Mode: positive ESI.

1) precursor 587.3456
55.0547: 170 "C4H7+"
59.0496: 408 "C3H7O+"
67.0546: 271 "C5H7+"
69.0702: 102 "C5H9+"
79.0543: 91 "C6H7+"
81.0700: 159 "C6H9+"
83.0856: 215 "C6H11+"
89.0597: 225 "C4H9O2+"
93.0699: 104 "C7H9+"
95.0855: 93 "C7H11+"
97.1012: 585 "C7H13+"
107.0855: 236 "C8H11+"
109.1012: 398 "C8H13+"
125.0961: 828 "C8H13O+"
133.0859: 135 "C6H13O3+"
135.0804: 94 "C9H11O+"
143.1067: 95 "C8H15O2+"
153.0909: 123 "C9H13O2+"
171.1015: 158 "C9H15O3+"
173.1176: 98 "C9H17O3+"
189.1121: 620 "C9H17O4+"
227.1279: 1000 "C12H19O4+"
228.1314: 108
245.1378: 118 "C12H21O5+"
381.2262: 115 "C21H33O6+"
397.2220: 181 "C21H33O7+"
399.2378: 377 "C21H35O7+"
415.2325: 161 "C21H35O8+"
Ion formula probably C30H51O11+. Another ion of the same compound would help confirm this. Retention 3.9 min.

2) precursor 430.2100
59.0496: 131 "C3H7O+"
71.0494: 164 "C4H7O+"
81.0701: 132 "C6H9+"
89.0598: 278 "C4H9O2+"
93.0699: 187 "C7H9+"
95.0855: 180 "C7H11+"
99.0440: 219 "C5H7O2+"
101.0597: 133 "C5H9O2+"
107.0856: 250 "C8H11+"
109.0648: 136 "C7H9O+"
109.1012: 218 "C8H13+"
115.0390: 160 "C5H7O3+"
119.0855: 178 "C9H11+"
121.1012: 142
123.0804: 215 "C8H11O+"
125.0961: 337 "C8H13O+"
127.1117: 266 "C8H15O+"
133.1011: 149 "C10H13+"
143.1068: 141 "C8H15O2+"
149.0598: 1000 "C9H9O2+"
149.0960: 187 "C10H13O+"
151.1118: 141 "C10H15O+"
155.1066: 164 "C9H15O2+"
163.1118: 138 "C11H15O+"
193.0859: 164 "C11H13O3+"
209.1534: 137 "C13H21O2+"
213.1119: 140 "C11H17O4+"
377.2313: 176
C20H32NO9+; most likely C20H28O9 as [M+NH4]+. No structure assigned. Likely class: Benzene and substituted derivatives. Retention 3.1 min.
Possible structures for C20H28O9 [M+NH4]+ (probability): O=C(CCCC(=O)OCCOCCOC(=O)c1ccccc1)OCCOCCO (in silico): 0.13; none of these: 0.87

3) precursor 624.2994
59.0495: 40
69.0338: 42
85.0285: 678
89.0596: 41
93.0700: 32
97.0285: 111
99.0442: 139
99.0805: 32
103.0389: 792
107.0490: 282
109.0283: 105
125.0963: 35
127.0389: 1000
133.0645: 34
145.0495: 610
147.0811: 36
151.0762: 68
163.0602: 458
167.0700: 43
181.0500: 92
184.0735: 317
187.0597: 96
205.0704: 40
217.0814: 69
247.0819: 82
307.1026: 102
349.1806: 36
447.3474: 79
By mass alone: 151.0762 C9H11O2+, 103.0389 C4H7O3+, 85.0285 C4H5O2+. Tentative formulas, best first: C31H46NO12+, score 0.16. Retention 2.8 min.

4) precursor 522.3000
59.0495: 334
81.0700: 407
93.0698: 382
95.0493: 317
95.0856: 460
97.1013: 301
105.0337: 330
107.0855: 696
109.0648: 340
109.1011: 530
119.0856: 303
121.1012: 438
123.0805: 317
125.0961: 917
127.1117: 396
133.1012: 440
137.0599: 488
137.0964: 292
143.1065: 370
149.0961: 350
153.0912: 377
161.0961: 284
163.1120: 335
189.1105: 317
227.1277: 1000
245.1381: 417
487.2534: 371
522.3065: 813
By mass alone: 163.1120 C11H15O+, 137.0964 C9H13O+, 133.1012 C10H13+, 119.0856 C9H11+, 109.1011 C8H13+, 107.0855 C8H11+, 97.1013 C7H13+, 95.0856 C7H11+, 93.0698 C7H9+, 81.0700 C6H9+, 59.0495 C3H7O+. Retention 3.0 min.

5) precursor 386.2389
59.0497: 22
62.0604: 60
73.0287: 31
81.0701: 90 "C6H9+"
84.0808: 77
87.0441: 616 "C4H7O2+"
88.0476: 34
89.0598: 245 "C4H9O2+"
102.0913: 1000
103.0389: 171 "C4H7O3+"
103.0947: 69
113.0597: 55 "C6H9O2+"
123.1168: 168 "C9H15+"
128.1070: 46
129.0546: 29
131.0703: 91 "C6H11O3+"
133.0859: 173 "C6H13O3+"
145.0497: 22
147.0654: 26
157.0862: 22
167.0701: 36
175.0964: 60 "C8H15O4+"
177.1120: 37
202.1071: 107 "C9H16NO4+"
234.1774: 24
249.1131: 28
284.1853: 30
341.1805: 108 "C14H29O9+"
The ion is C16H36NO9+. A better scan would help confirm this. Retention 1.7 min.

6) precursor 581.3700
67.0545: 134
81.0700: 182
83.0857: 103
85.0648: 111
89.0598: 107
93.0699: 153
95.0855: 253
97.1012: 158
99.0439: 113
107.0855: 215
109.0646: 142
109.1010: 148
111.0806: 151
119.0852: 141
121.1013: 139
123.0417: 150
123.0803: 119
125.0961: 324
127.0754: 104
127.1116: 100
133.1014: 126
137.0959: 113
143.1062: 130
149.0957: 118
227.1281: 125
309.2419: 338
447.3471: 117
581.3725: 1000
By mass alone: 133.1014 C10H13+, 119.0852 C9H11+, 109.1010 C8H13+, 107.0855 C8H11+, 97.1012 C7H13+, 95.0855 C7H11+, 93.0699 C7H9+, 89.0598 C4H9O2+, 83.0857 C6H11+, 81.0700 C6H9+, 67.0545 C5H7+. Tentative formulas, best first: C32H53O9+, score 0.26. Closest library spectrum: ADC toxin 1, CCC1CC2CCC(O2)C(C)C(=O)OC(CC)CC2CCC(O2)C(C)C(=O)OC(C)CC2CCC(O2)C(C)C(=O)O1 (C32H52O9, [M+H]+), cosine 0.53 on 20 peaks; too weak to name it. Retention 3.7 min.

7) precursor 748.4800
55.0547: 154 "C4H7+"
67.0545: 166 "C5H7+"
81.0701: 169 "C6H9+"
83.0857: 395 "C6H11+"
93.0699: 154 "C7H9+"
95.0857: 144 "C7H11+"
97.1013: 365 "C7H13+"
107.0857: 195 "C8H11+"
109.1014: 201 "C8H13+"
111.0805: 287 "C7H11O+"
125.0961: 496 "C8H13O+"
133.1012: 106 "C10H13+"
139.0755: 106 "C8H11O2+"
151.1112: 104 "C10H15O+"
157.0861: 188 "C8H13O3+"
171.1017: 138 "C9H15O3+"
175.0968: 297 "C8H15O4+"
189.1124: 378 "C9H17O4+"
213.1121: 682 "C11H17O4+"
227.1280: 1000 "C12H19O4+"
228.1313: 120
245.1386: 135 "C12H21O5+"
277.2159: 166 "C18H29O2+"
383.2055: 232 "C20H31O7+"
385.2198: 154 "C20H33O7+"
399.2364: 122 "C21H35O7+"
401.2171: 352 "C20H33O8+"
425.2523: 112 "C23H37O7+"
C38H70NO13+; most likely C38H66O13 as [M+NH4]+. No structure assigned. Retention 3.8 min.

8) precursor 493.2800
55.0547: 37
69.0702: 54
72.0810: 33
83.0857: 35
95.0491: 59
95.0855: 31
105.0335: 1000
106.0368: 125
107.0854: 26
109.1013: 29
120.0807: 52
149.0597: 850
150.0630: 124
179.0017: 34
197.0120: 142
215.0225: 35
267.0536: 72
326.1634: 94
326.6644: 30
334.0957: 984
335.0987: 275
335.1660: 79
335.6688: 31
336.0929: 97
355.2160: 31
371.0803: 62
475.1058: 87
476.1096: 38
By mass alone: 120.0807 C8H10N+, 69.0702 C5H9+. Retention 3.8 min.

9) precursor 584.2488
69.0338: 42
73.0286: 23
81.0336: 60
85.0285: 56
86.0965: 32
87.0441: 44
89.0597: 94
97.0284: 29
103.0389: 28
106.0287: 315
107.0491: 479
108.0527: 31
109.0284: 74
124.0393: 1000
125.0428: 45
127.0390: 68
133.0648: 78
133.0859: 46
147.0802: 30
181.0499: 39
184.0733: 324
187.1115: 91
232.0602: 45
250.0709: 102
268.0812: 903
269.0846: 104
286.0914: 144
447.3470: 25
By mass alone: 89.0597 C4H9O2+, 85.0285 C4H5O2+. Tentative formulas, best first: C31H38NO10+, score 0.21. Retention 2.5 min.

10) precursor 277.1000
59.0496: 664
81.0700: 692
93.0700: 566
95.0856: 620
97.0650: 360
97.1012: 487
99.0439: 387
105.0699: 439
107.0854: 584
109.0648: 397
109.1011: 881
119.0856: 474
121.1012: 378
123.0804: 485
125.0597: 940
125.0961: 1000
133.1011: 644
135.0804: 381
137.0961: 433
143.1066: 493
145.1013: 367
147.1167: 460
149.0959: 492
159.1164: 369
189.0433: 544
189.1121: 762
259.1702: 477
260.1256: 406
By mass alone: 159.1164 C12H15+, 147.1167 C11H15+, 145.1013 C11H13+, 133.1011 C10H13+, 119.0856 C9H11+, 109.1011 C8H13+, 107.0854 C8H11+, 105.0699 C8H9+, 97.1012 C7H13+, 95.0856 C7H11+, 93.0700 C7H9+, 81.0700 C6H9+, 59.0496 C3H7O+. Tentative formulas, best first: C14H17N2O2S+, score 0.38. Retention 2.6 min.

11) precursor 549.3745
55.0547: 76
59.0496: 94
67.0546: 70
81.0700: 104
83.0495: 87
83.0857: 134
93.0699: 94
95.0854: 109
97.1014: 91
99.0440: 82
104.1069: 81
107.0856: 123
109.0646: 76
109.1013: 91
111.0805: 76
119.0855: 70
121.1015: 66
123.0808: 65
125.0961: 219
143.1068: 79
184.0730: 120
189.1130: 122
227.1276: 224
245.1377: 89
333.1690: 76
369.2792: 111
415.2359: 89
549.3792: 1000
By mass alone: 123.0808 C8H11O+, 119.0855 C9H11+, 109.1013 C8H13+, 107.0856 C8H11+, 104.1069 C5H14NO+, 97.1014 C7H13+, 95.0854 C7H11+, 93.0699 C7H9+, 83.0857 C6H11+, 83.0495 C5H7O+, 81.0700 C6H9+, 67.0546 C5H7+, 59.0496 C3H7O+, 55.0547 C4H7+. Tentative formulas, best first: C27H53N2O9+, score 0.24. Retention 3.2 min.

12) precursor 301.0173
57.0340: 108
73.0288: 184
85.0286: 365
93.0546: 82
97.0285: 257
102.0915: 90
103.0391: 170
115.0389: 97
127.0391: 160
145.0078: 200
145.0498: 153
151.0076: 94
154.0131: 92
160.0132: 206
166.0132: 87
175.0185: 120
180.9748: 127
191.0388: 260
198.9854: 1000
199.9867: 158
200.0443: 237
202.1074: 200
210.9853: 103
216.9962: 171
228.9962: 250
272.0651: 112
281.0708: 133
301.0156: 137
By mass alone: 154.0131 C6H4NO4+, 115.0389 C5H7O3+, 103.0391 C4H7O3+, 93.0546 C3H9O3+, 85.0286 C4H5O2+, 73.0288 C3H5O2+, 57.0340 C3H5O+. Retention 0.3 min.

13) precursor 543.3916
59.0496: 749 "C3H7O+"
71.0494: 567 "C4H7O+"
74.0966: 354
81.0701: 398 "C6H9+"
93.0699: 489 "C7H9+"
95.0855: 584 "C7H11+"
99.0441: 587 "C5H7O2+"
107.0856: 864 "C8H11+"
109.0648: 462 "C7H9O+"
109.1012: 659 "C8H13+"
119.0855: 345 "C9H11+"
121.1011: 503
123.0805: 416 "C8H11O+"
125.0960: 1000 "C8H13O+"
127.0754: 411 "C7H11O2+"
127.1117: 823 "C8H15O+"
133.1011: 461 "C10H13+"
135.1167: 428 "C10H15+"
143.1066: 667 "C8H15O2+"
149.0961: 542 "C10H13O+"
153.0910: 360 "C9H13O2+"
155.1066: 646 "C9H15O2+"
163.1117: 669 "C11H15O+"
165.1275: 428 "C11H17O+"
193.1589: 479 "C13H21O+"
221.1532: 360 "C14H21O2+"
227.1275: 530 "C12H19O4+"
283.1528: 372 "C15H23O5+"
Ion formula probably C30H55O8+. Retention 3.3 min.
Possible structures for C30H54O8 [M+H]+ (probability): CC(C)(O)C1CCC(C)(C2CCC(C)(C(O)CCC(O)C3(C)CCC(C4(C)CCC(C(C)(C)O)O4)O3)O2)O1: 0.07; CC(C)(O)C1CCC(C)(C(O)CCC(C)(O)C2CCC3OC(C4(C)CCC(C(C)(C)O)O4)CCC3(C)O2)O1 (in silico): 0.07; none of these: 0.86

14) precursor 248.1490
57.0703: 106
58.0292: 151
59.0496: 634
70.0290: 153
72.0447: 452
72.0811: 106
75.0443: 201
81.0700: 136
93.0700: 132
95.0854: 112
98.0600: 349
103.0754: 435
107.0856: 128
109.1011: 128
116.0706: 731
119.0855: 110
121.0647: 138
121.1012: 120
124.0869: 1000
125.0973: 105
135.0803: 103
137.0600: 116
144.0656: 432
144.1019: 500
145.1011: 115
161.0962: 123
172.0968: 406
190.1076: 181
By mass alone: 144.0656 C6H10NO3+, 116.0706 C5H10NO2+, 109.1011 C8H13+, 95.0854 C7H11+, 81.0700 C6H9+, 75.0443 C3H7O2+, 72.0811 C4H10N+, 72.0447 C3H6NO+, 70.0290 C3H4NO+, 59.0496 C3H7O+, 58.0292 C2H4NO+, 57.0703 C4H9+. Retention 3.2 min.

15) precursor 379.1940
177.0549: 32
347.1677: 1000 "C21H20FN4+"
348.1709: 165
379.1948: 756 "C22H24FN4O+ (precursor)"
Ion formula probably C22H24FN4O+. Retention 1.8 min.

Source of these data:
Organism or sample type: Homo sapiens
Acquired on: Q Exactive
Run details: time: day 6; material: arm skin swab; method: C18 reverse phase, positive ESI, Q Exactive; extract: ethanol-water (9:1)
Keywords: SEED, untargeted metabolomics, fecal
